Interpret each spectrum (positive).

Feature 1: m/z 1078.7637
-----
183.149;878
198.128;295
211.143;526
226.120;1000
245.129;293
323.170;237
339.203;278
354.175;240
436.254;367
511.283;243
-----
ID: Formula: undetermined. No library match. Retention 5.1 min.

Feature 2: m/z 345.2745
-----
113.058;35
183.173;30
226.217;1000 = C14H28NO+
227.219;188
240.231;340 = C15H30NO+
241.235;33
-----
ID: Ion C18H37N2O4+, likely [M+H]+ of C18H36N2O4; structure open. Retention 5.2 min.
Chance of each structure for C18H36N2O4 [M+H]+: 49% CCCCCCCCCCCC(=O)NCCN(CCO)CC(=O)O | 4% CCCCCCCCCCCC(=O)N(CCO)CCNCC(=O)O | 47% none of these

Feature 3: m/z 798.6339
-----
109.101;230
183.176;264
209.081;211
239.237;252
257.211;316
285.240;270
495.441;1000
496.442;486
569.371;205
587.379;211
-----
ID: Fragments with one fitting formula: 109.101 C8H13+. Formula: undetermined. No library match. Retention 10.7 min.

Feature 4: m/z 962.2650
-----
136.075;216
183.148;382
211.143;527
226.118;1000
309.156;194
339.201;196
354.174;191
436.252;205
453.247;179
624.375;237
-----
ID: Formula: undetermined. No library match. Retention 5.0 min.

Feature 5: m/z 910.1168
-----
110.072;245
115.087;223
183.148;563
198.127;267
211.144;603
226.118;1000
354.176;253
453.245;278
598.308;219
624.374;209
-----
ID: Fragments with one fitting formula: 115.087 C5H11N2O+. Formula: undetermined. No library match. Retention 5.0 min.

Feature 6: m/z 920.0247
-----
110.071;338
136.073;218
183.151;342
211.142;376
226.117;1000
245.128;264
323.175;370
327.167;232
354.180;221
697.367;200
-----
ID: Fragments with one fitting formula: 110.071 C5H8N3+. Often a marker: 110.071 (histidine immonium); isomers are possible. Formula: undetermined. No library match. Retention 5.4 min.

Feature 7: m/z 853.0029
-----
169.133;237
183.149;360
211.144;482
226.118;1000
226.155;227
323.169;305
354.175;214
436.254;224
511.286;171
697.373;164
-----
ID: Formula: undetermined. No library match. Retention 5.0 min.

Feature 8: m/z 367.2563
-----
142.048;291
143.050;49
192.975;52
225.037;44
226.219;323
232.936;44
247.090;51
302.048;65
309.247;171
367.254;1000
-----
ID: Ion formula probably C18H36N2NaO4+. A better scan would help confirm this. Retention 5.1 min.

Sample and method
Sample origin: Homo sapiens
Instrument: maXis
Study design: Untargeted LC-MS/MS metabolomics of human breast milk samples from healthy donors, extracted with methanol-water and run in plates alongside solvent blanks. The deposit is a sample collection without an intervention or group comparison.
Extract: methanol-water (4:1)
Method: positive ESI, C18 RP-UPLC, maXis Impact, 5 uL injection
Clinical group: healthy
Material: breast milk
